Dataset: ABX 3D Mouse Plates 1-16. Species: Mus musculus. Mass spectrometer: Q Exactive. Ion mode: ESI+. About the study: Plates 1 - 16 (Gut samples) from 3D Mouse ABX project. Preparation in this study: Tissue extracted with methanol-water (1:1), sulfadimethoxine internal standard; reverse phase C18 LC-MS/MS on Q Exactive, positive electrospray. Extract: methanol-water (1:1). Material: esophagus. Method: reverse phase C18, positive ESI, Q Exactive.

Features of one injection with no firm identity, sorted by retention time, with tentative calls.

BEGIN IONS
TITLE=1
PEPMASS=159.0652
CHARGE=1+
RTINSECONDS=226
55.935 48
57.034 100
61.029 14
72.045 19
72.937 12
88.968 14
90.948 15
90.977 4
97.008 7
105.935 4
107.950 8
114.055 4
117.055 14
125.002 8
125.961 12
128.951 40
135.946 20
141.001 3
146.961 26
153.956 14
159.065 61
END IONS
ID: Ion formula probably C7H11O4+. Possibly formed in the source.

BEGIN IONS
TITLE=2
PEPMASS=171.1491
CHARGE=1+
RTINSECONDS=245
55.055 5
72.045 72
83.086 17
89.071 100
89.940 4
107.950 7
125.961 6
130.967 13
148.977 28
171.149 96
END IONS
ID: [M+H]+ of C9H18N2O; best candidate, uncertain: 3-Cyclohexyl-1,1-dimethylurea, CN(C)C(=O)NC1CCCCC1. Confidence 0.57.
Annotated peaks: 55.055 = C4H7+ loss of C5H12N2O; 72.045 = C3H6NO+ loss of C6H13N; 83.086 = C6H11+ loss of C3H8N2O; 89.071 = C3H9N2O+ loss of C6H10; 171.149 = precursor
Possible structures for C9H18N2O [M+H]+ (probability): 3-Cyclohexyl-1,1-dimethylurea, CN(C)C(=O)NC1CCCCC1: 57%; not listed: 43%

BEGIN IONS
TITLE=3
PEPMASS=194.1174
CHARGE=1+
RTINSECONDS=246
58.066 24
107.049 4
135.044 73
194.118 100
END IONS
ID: [M]+ of C11H16NO2; best candidate, uncertain: (4-carboxyphenyl)methyl-trimethylazanium, C[N+](C)(C)Cc1ccc(C(=O)O)cc1. Confidence 0.58.
Annotated peaks: 58.066 = C3H8N+ loss of C8H8O2; 107.049 = C7H7O+ loss of C4H9NO; 135.044 = C8H7O2+ loss of C3H9N; 194.118 = precursor
Possible structures for C11H16NO2 [M]+ (probability): (4-carboxyphenyl)methyl-trimethylazanium, C[N+](C)(C)Cc1ccc(C(=O)O)cc1: 58%; (3-carboxyphenyl)methyl-trimethylazanium, C[N+](C)(C)Cc1cccc(C(=O)O)c1: 6%; not listed: 36%

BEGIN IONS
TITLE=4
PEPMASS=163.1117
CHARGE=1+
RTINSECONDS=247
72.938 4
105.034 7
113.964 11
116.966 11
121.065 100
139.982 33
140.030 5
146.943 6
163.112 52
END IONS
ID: Likely formula C11H14O ([M+H]+, ion C11H15O+). Confidence 0.89.
Annotated peaks: 105.034 = C7H5O+ loss of C4H10; 121.065 = C8H9O+ loss of C3H6; 163.112 = precursor
Possible structures for C11H14O [M+H]+ (probability): 4'-Isopropylacetophenone, CC(=O)c1ccc(C(C)C)cc1: 44%; not listed: 56%

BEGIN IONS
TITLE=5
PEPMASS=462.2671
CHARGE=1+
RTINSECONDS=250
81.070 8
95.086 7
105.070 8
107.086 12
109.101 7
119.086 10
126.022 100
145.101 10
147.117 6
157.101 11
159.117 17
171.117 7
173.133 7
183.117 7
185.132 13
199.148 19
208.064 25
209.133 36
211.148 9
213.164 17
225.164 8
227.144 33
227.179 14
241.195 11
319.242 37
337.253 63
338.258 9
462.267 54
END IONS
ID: Ion formula probably C26H40NO4S+. Confidence 0.64.
Annotated peaks: 81.070 = C6H9+; 95.086 = C7H11+; 105.070 = C8H9+; 107.086 = C8H11+; 109.101 = C8H13+; 119.086 = C9H11+; 126.022 = C2H8NO3S+; 145.101 = C11H13+; 147.117 = C11H15+; 157.101 = C12H13+; 159.117 = C12H15+; 171.117 = C13H15+; 173.133 = C13H17+; 183.117 = C14H15+; 185.132 = C14H17+; 199.148 = C15H19+; 208.064 = C7H14NO4S+; 209.133 = C16H17+; 211.148 = C16H19+; 213.164 = C16H21+; 225.164 = C17H21+; 227.144 = C16H19O+; 227.179 = C17H23+; 241.195 = C18H25+; 319.242 = C24H31+ loss of C2H9NO4S; 337.253 = C24H33O+ loss of C2H7NO3S; 462.267 = precursor

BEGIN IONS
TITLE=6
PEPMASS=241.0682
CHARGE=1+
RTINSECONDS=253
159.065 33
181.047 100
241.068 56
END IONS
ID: [M+Na]+ of C9H14O6; a weak lead is triacetin, CC(=O)OCC(COC(C)=O)OC(C)=O or something close to it. Confidence 0.60.
Annotated peaks: 159.065 = C7H11O4+ loss of C2H3NaO2; 181.047 = C7H10NaO4+ loss of C2H4O2; 241.068 = precursor
Possible structures for C9H14O6 [M+Na]+ (probability): triacetin, CC(=O)OCC(COC(C)=O)OC(C)=O: 44%; dimethyl 3-acetyloxypentanedioate, COC(=O)CC(CC(=O)OC)OC(C)=O: 6%; not listed: 50%

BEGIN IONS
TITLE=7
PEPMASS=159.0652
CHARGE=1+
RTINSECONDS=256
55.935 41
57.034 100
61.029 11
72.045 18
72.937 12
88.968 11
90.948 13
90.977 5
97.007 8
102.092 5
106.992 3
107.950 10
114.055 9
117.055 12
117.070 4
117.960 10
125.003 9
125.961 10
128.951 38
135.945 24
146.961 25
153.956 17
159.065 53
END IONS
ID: Ion formula probably C7H11O4+. Possibly formed in the source.

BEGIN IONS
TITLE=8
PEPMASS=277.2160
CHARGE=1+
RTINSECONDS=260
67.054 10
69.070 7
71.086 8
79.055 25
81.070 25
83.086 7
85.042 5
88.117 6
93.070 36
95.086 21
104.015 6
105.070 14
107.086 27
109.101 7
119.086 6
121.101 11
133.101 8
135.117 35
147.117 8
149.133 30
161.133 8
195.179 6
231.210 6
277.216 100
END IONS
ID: Likely the lipid FA 18:3;O (C18H30O3, [M+H-H2O]+). Confidence 0.71.
Annotated peaks: 67.054 = C5H7+; 69.070 = C5H9+; 71.086 = C5H11+; 79.055 = C6H7+ loss of C12H22O2; 81.070 = C6H9+ loss of C12H20O2; 83.086 = C6H11+ loss of C12H18O2; 93.070 = C7H9+ loss of C11H20O2; 95.086 = C7H11+ loss of C11H18O2; 105.070 = C8H9+ loss of C10H20O2; 107.086 = C8H11+ loss of C10H18O2; 109.101 = C8H13+ loss of C10H16O2; 119.086 = C9H11+ loss of C9H18O2; 121.101 = C9H13+ loss of C9H16O2; 133.101 = C10H13+ loss of C8H16O2; 135.117 = C10H15+ loss of C8H14O2; 147.117 = C11H15+ loss of C7H14O2; 149.133 = C11H17+ loss of C7H12O2; 161.133 = C12H17+ loss of C6H12O2; 231.210 = C17H27+ loss of CH2O2; 277.216 = precursor

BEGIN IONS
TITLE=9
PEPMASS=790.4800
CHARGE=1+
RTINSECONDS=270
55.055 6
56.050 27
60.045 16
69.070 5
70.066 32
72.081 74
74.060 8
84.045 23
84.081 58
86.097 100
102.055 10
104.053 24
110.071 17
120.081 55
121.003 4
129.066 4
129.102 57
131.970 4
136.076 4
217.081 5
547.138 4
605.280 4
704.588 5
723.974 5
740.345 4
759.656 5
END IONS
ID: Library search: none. No formula scored well. Small ions: 129.102 C6H13N2O+, 120.081 C8H10N+, 110.071 C5H8N3+, 102.055 C4H8NO2+, 86.097 C5H12N+, 84.081 C5H10N+, 84.045 C4H6NO+, 74.060 C3H8NO+, 72.081 C4H10N+, 70.066 C4H8N+, 69.070 C5H9+, 60.045 C2H6NO+, 56.050 C3H6N+, 55.055 C4H7+. Commonly read as 120.081 (phenylalanine immonium), 110.071 (histidine immonium), 86.097 (leucine or isoleucine immonium), though other structures fit.

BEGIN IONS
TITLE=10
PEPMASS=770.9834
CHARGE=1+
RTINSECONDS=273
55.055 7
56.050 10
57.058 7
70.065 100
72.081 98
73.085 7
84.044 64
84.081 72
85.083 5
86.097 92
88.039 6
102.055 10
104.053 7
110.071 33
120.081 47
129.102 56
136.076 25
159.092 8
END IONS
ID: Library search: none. No formula scored well. Small ions: 159.092 C10H11N2+, 136.076 C8H10NO+, 129.102 C6H13N2O+, 120.081 C8H10N+, 110.071 C5H8N3+, 102.055 C4H8NO2+, 88.039 C3H6NO2+, 86.097 C5H12N+, 84.081 C5H10N+, 84.044 C4H6NO+, 72.081 C4H10N+, 70.065 C4H8N+, 56.050 C3H6N+, 55.055 C4H7+. Commonly read as 136.076 (tyrosine immonium), 120.081 (phenylalanine immonium), 110.071 (histidine immonium), though other structures fit.

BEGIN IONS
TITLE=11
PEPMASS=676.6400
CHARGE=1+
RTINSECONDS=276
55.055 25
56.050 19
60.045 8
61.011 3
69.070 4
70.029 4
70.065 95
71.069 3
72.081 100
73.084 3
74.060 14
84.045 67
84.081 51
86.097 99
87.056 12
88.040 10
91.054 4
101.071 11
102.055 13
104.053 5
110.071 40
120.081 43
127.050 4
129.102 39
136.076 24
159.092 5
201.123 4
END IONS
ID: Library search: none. Ranked ion formulas (unconfirmed): C47H82NO+ (71% of fragment height). Assuming C47H82NO+: fragments: 69.070 C5H9+, 55.055 C4H7+.

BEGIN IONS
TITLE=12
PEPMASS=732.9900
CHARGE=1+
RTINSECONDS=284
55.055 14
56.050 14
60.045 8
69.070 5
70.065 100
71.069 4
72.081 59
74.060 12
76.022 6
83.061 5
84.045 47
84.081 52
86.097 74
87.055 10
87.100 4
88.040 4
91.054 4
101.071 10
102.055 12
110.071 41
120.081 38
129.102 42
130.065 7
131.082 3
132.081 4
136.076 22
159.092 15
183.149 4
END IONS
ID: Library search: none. No formula scored well. Small ions: 159.092 C10H11N2+, 136.076 C8H10NO+, 130.065 C9H8N+, 129.102 C6H13N2O+, 120.081 C8H10N+, 110.071 C5H8N3+, 102.055 C4H8NO2+, 101.071 C4H9N2O+, 87.055 C3H7N2O+, 86.097 C5H12N+, 84.081 C5H10N+, 84.045 C4H6NO+, 74.060 C3H8NO+, 72.081 C4H10N+, 70.065 C4H8N+, 60.045 C2H6NO+, 56.050 C3H6N+, 55.055 C4H7+. Commonly read as 159.092 (tryptophan immonium), 136.076 (tyrosine immonium), 120.081 (phenylalanine immonium), though other structures fit.

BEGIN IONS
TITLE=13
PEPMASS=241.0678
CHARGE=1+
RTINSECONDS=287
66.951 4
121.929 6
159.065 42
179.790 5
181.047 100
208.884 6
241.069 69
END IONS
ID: Likely triacetin, CC(=O)OCC(COC(C)=O)OC(C)=O (C9H14O6, [M+Na]+). Confidence 0.88.
Annotated peaks: 159.065 = C7H11O4+ loss of C2H3NaO2; 181.047 = C7H10NaO4+ loss of C2H4O2; 241.069 = precursor
Possible structures for C9H14O6 [M+Na]+ (probability): triacetin, CC(=O)OCC(COC(C)=O)OC(C)=O: 88%; not listed: 12%

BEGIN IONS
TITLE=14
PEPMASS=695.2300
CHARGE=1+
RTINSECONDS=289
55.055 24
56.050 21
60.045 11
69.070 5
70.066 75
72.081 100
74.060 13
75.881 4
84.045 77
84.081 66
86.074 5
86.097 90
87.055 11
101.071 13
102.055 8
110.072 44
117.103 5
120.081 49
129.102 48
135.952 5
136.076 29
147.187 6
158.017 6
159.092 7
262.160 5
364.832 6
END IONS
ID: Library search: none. No formula scored well. Small ions: 159.092 C10H11N2+, 136.076 C8H10NO+, 129.102 C6H13N2O+, 120.081 C8H10N+, 110.072 C5H8N3+, 102.055 C4H8NO2+, 101.071 C4H9N2O+, 87.055 C3H7N2O+, 86.097 C5H12N+, 84.081 C5H10N+, 84.045 C4H6NO+, 74.060 C3H8NO+, 72.081 C4H10N+, 70.066 C4H8N+, 69.070 C5H9+, 60.045 C2H6NO+, 56.050 C3H6N+, 55.055 C4H7+. Commonly read as 136.076 (tyrosine immonium), 120.081 (phenylalanine immonium), 110.072 (histidine immonium), though other structures fit.

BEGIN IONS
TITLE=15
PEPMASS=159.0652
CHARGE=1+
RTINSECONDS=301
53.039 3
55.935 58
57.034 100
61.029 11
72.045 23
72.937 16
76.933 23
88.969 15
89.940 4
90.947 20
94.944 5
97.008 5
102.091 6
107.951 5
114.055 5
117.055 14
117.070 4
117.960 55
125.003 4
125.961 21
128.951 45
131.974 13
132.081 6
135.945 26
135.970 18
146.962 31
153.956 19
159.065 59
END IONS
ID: Ion formula probably C7H11O4+.

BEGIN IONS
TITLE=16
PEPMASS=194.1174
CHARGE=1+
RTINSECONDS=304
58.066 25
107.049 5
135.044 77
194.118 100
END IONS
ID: [M]+ of C11H16NO2; best candidate, uncertain: (4-carboxyphenyl)methyl-trimethylazanium, C[N+](C)(C)Cc1ccc(C(=O)O)cc1. Confidence 0.58.
Annotated peaks: 58.066 = C3H8N+ loss of C8H8O2; 107.049 = C7H7O+ loss of C4H9NO; 135.044 = C8H7O2+ loss of C3H9N; 194.118 = precursor
Possible structures for C11H16NO2 [M]+ (probability): (4-carboxyphenyl)methyl-trimethylazanium, C[N+](C)(C)Cc1ccc(C(=O)O)cc1: 58%; (3-carboxyphenyl)methyl-trimethylazanium, C[N+](C)(C)Cc1cccc(C(=O)O)c1: 6%; not listed: 36%

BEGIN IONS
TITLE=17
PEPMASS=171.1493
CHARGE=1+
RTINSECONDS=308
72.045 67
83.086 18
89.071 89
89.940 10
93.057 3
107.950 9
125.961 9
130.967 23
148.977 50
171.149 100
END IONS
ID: [M+H]+ of C9H18N2O; a weak lead is 3-Cyclohexyl-1,1-dimethylurea, CN(C)C(=O)NC1CCCCC1 or something close to it. Confidence 0.65.
Annotated peaks: 72.045 = C3H6NO+ loss of C6H13N; 83.086 = C6H11+ loss of C3H8N2O; 89.071 = C3H9N2O+ loss of C6H10; 171.149 = precursor
Possible structures for C9H18N2O [M+H]+ (probability): 3-Cyclohexyl-1,1-dimethylurea, CN(C)C(=O)NC1CCCCC1: 35%; not listed: 65%

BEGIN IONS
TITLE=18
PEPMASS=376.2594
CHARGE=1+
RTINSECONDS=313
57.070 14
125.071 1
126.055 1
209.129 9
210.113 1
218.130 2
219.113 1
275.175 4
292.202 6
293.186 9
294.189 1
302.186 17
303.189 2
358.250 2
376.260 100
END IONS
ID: Likely CC(C)(C)C(=O)Nc1cc(NC(=O)C(C)(C)C)cc(NC(=O)C(C)(C)C)c1 (C21H33N3O3, [M+H]+). Class: Benzene and substituted derivatives. Confidence 0.75.
Annotated peaks: 57.070 = C4H9+ (*C(C)(C)C); 125.071 = C6H9N2O+; 126.055 = C6H8NO2+; 209.129 = C11H17N2O2+ loss of C10H17NO; 210.113 = C11H16NO3+ loss of C10H18N2; 218.130 = C12H16N3O+ loss of C9H18O2; 219.113 = C12H15N2O2+ loss of C9H19NO; 275.175 = C16H23N2O2+ (*c1cc(NC(=O)C(C)(C)C)cc(NC(=O)C(C)(C)C)c1); 292.202 = C16H26N3O2+ (*Nc1cc(NC(=O)C(C)(C)C)cc(NC(=O)C(C)(C)C)c1); 293.186 = C16H25N2O3+ loss of C5H9N; 302.186 = C17H24N3O2+ loss of C4H10O; 358.250 = C21H32N3O2+ loss of H2O; 376.260 = precursor
Possible structures for C21H33N3O3 [M+H]+ (probability): CC(C)(C)C(=O)Nc1cc(NC(=O)C(C)(C)C)cc(NC(=O)C(C)(C)C)c1: 75%; not listed: 25%

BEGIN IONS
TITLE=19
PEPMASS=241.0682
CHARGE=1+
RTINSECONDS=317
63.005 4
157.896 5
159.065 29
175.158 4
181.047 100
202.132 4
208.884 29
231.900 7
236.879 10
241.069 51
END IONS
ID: Likely triacetin, CC(=O)OCC(COC(C)=O)OC(C)=O (C9H14O6, [M+Na]+). Confidence 0.90.
Annotated peaks: 159.065 = C7H11O4+ loss of C2H3NaO2; 181.047 = C7H10NaO4+ loss of C2H4O2; 241.069 = precursor
Possible structures for C9H14O6 [M+Na]+ (probability): triacetin, CC(=O)OCC(COC(C)=O)OC(C)=O: 90%; not listed: 10%
